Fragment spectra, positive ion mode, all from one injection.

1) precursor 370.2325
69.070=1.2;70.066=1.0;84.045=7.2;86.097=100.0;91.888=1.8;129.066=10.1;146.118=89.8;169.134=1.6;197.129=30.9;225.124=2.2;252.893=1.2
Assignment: Ion C18H32N3O5+, likely [M+H]+ of C18H31N3O5; structure open. (p = 0.81). tR 474 s.
Annotated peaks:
- 84.045: C4H6NO+
- 86.097: C5H12N+
- 129.066: C5H9N2O2+
- 146.118: C7H16NO2+
- 197.129: C10H17N2O2+
Ranked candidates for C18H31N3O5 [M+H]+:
- CCC(C)C(NC(=O)C1CCC(=O)N1)C(=O)NC(CC(C)C)C(=O)OC (in silico) (0.06)
- CCC(C)C(NC(=O)C1CCC(=O)N1)C(=O)NC(C(=O)OC)C(C)CC (in silico) (0.04)
- not listed (0.90)

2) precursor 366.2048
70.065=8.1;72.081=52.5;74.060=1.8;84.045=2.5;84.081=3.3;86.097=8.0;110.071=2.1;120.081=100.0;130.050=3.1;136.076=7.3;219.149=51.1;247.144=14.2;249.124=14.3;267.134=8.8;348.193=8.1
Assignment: Tentatively Val-Phe-Thr, CC(C)C(N)C(=O)NC(Cc1ccccc1)C(=O)NC(C(=O)O)C(C)O or a related isomer (C18H27N3O5, [M+H]+). Likely class: Polypeptides. (p = 0.69). tR 156 s.
Annotated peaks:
- 70.065: C4H8N+
- 72.081: C4H10N+
- 86.097: C5H12N+
- 120.081: C8H10N+
- 136.076: C8H10NO+
- 219.149: C13H19N2O+
- 247.144: C14H19N2O2+
- 249.124: C13H17N2O3+
- 267.134: C13H19N2O4+ (C5H9NO lost)
- 348.193: C18H26N3O4+ (H2O lost)
Ranked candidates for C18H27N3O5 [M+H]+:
- Val-Phe-Thr, CC(C)C(N)C(=O)NC(Cc1ccccc1)C(=O)NC(C(=O)O)C(C)O (0.69)
- not listed (0.31)

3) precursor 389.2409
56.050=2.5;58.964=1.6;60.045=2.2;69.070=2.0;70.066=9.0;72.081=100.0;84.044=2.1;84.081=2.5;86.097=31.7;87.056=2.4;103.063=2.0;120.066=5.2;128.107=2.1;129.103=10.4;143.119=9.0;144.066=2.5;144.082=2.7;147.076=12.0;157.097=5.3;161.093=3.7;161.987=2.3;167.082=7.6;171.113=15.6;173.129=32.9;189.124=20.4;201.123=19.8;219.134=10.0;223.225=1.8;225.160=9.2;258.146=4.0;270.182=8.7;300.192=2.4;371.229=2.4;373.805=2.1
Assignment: Tentative composition C17H33N4O6+. Another ion of the same compound would help confirm this. (p = 0.75). tR 150 s.
Annotated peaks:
- 70.066: C4H8N+
- 72.081: C4H10N+
- 86.097: C5H12N+
- 120.066: C4H10NO3+
- 129.103: C6H13N2O+
- 143.119: C7H15N2O+
- 147.076: C5H11N2O3+
- 157.097: C7H13N2O2+
- 167.082: C8H11N2O2+
- 171.113: C8H15N2O2+
- 173.129: C8H17N2O2+
- 189.124: C8H17N2O3+
- 201.123: C9H17N2O3+
- 219.134: C9H19N2O4+
- 225.160: C12H21N2O2+
- 270.182: C13H24N3O3+

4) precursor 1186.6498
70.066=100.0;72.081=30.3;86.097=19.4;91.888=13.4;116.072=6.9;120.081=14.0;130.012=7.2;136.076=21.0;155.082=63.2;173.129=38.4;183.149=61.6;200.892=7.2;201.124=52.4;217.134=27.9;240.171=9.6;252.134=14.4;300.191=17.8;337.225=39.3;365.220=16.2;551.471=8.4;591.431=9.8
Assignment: Tentative composition C55H88N13O16+. (p = 0.61). tR 442 s.
Annotated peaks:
- 70.066: C4H8N+
- 72.081: C4H10N+
- 86.097: C5H12N+
- 116.072: C5H10NO2+
- 120.081: C8H10N+
- 136.076: C8H10NO+
- 155.082: C7H11N2O2+
- 173.129: C8H17N2O2+
- 183.149: C10H19N2O+
- 201.124: C9H17N2O3+
- 217.134: C13H17N2O+
- 240.171: C12H22N3O2+
- 252.134: C12H18N3O3+
- 300.191: C12H24N6O3+•
- 337.225: C17H29N4O3+

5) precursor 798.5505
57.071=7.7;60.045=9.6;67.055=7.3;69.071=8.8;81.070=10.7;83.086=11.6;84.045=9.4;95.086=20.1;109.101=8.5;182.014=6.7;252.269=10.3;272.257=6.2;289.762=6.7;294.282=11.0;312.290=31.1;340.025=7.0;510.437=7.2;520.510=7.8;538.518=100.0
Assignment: The ion is C40H81NO12P+. tR 859 s.

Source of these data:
Source given for the study: 818|Bacteroides thetaiotaomicron
Mass spectrometer: Q Exactive
This injection: extract: C18 SPE, methanol-water (1:1); method: C18 reverse phase, positive mode, Q Exactive; medium: PSB; treatment: Burger extract; time: 72 h
Dataset: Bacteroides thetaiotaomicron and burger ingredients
